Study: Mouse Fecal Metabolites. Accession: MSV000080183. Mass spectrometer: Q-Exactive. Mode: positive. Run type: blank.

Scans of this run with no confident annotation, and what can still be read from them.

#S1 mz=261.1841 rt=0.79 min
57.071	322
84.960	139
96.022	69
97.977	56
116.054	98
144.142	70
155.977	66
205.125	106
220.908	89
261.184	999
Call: Tentative composition C12H25N2O4+. Possibly formed in the source.

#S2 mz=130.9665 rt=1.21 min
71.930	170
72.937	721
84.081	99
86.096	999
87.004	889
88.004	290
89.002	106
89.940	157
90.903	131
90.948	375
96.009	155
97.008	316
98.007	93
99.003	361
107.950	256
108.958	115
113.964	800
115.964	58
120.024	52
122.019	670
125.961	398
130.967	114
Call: Likely iron adduct ion: FeC2H5NO2+. Confidence 0.97.

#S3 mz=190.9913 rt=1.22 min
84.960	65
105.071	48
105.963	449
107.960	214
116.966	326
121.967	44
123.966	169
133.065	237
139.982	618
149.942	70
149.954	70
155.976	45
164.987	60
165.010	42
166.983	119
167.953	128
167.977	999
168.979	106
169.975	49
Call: Likely inorganic or metal-containing ion. Confidence 0.80.

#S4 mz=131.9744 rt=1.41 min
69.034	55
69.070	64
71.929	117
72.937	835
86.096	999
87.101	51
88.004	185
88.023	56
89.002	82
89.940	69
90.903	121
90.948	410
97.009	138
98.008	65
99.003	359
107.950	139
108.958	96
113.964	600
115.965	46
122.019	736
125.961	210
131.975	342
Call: Likely iron adduct ion: FeC2H6NO2+. Confidence 0.97.

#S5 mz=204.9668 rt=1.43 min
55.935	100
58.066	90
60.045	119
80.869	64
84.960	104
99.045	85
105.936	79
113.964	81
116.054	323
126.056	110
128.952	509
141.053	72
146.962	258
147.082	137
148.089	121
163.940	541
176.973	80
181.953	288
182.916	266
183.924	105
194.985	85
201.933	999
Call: Likely inorganic or metal-containing ion. Confidence 0.80.

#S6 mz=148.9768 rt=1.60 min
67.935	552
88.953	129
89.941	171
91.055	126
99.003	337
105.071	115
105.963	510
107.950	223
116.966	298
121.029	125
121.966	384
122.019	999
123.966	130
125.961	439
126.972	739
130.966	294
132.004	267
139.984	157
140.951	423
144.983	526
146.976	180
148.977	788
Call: Likely inorganic or metal-containing ion. Confidence 0.80.

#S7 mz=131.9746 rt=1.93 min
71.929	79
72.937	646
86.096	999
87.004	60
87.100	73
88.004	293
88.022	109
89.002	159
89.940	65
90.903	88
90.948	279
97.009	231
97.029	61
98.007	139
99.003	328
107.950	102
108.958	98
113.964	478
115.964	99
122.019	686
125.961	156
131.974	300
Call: Likely iron adduct ion: FeC2H6NO2+. Confidence 0.97.

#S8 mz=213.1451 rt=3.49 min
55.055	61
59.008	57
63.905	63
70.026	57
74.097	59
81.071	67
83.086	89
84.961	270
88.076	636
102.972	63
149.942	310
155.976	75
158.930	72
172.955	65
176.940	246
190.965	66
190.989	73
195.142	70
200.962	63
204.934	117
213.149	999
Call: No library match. Formula: undetermined. Fragments with one fitting formula: 83.086 C6H11+, 81.071 C6H9+, 74.097 C4H12N+, 55.055 C4H7+.

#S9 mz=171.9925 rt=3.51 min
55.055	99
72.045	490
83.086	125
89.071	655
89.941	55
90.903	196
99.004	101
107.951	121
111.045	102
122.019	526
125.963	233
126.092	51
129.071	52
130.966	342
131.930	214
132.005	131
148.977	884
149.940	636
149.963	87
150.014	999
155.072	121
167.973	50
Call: Likely iron adduct ion: FeC4H8N2O2+. Confidence 0.94.

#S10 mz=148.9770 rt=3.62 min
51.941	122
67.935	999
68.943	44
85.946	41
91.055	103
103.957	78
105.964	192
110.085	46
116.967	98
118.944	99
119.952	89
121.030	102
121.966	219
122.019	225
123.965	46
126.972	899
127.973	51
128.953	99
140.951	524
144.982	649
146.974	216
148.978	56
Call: Likely inorganic or metal-containing ion. Confidence 0.80.

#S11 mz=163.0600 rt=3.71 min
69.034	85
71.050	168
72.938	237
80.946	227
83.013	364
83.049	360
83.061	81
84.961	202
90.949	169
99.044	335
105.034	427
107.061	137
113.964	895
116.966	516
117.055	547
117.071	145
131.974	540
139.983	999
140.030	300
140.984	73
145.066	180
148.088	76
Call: Tentative composition C6H11O5+. This ion alone may not settle the call. Much of the strong signal is not assigned to this ion.

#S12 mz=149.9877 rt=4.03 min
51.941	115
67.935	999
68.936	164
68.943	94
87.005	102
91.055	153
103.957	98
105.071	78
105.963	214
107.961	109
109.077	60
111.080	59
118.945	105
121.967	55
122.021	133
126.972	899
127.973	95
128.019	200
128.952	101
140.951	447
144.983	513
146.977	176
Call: Likely inorganic or metal-containing ion. Confidence 0.80.

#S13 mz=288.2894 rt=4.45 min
57.070	98	C4H9+
70.066	55	C4H8N+
71.086	57	C5H11+
85.101	16	C6H13+
88.076	102	C4H10NO+
90.977	133
106.086	295	C4H12NO2+
122.082	16
124.089	75
165.115	53
166.100	78
192.914	30
208.885	29
220.936	17
226.897	80
237.910	17
242.251	86
248.903	29
254.892	26
264.876	17
266.914	20
288.289	999	C17H38NO2+ precursor
Call: Tentative composition C17H38NO2+. Confidence 0.87.
Chance of each structure for C17H34O2 [M+NH4]+: Methyl hexadecanoate, CCCCCCCCCCCCCCCC(=O)OC 0.25; FA 17:0, CCCCCCCCCCCCCCCCC(=O)O 0.08; other 0.67

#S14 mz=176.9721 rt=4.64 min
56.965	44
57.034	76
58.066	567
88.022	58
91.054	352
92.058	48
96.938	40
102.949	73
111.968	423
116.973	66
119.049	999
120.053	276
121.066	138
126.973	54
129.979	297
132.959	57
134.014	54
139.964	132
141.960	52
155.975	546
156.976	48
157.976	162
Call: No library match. Formula: undetermined.

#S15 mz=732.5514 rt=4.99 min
57.034	70	C3H5O+
59.050	999	C3H7O+
117.091	364	C6H13O2+
175.133	134	C9H19O3+
233.174	42	C12H25O4+
Call: Likely PPG (12), CC(O)COC(C)COC(C)COC(C)COC(C)COC(C)COC(C)COC(C)COC(C)COC(C)COC(C)COC(C)CO (C36H74O13, [M+NH4]+). Likely class: Organooxygen compounds. A better scan would help confirm this. Confidence 0.82.
Chance of each structure for C36H74O13 [M+NH4]+: PPG (12), CC(O)COC(C)COC(C)COC(C)COC(C)COC(C)COC(C)COC(C)COC(C)COC(C)COC(C)COC(C)CO 0.82; other 0.18

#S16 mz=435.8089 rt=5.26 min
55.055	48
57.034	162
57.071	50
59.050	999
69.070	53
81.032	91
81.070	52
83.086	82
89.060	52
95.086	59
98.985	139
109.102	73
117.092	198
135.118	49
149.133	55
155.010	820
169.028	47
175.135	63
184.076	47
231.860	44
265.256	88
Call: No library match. Formula: undetermined. Fragments with one fitting formula: 109.102 C8H13+, 95.086 C7H11+, 89.060 C4H9O2+, 83.086 C6H11+, 69.070 C5H9+, 59.050 C3H7O+, 57.071 C4H9+, 57.034 C3H5O+.

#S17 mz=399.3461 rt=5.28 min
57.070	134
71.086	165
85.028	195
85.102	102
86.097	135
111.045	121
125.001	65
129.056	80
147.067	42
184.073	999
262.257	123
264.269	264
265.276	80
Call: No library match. Formula: undetermined. Fragments with one fitting formula: 86.097 C5H12N+, 85.102 C6H13+, 71.086 C5H11+, 57.070 C4H9+.

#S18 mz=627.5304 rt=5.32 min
55.055	131	C4H7+
57.070	682	C4H9+
67.054	439	C5H7+
69.071	229	C5H9+
71.086	671	C5H11+
79.055	314	C6H7+
81.070	647	C6H9+
83.086	227	C6H11+
85.101	523	C6H13+
91.054	479	C7H7+
93.070	392	C7H9+
95.086	855	C7H11+
97.102	251	C7H13+
105.071	335	C8H9+
107.087	296	C8H11+
109.102	334	C8H13+
119.087	463	C9H11+
131.087	224	C10H11+
133.103	221	C10H13+
341.305	999	C21H41O3+
342.313	229
447.355	218
Call: Tentative composition C41H71O4+. Confidence 0.51.
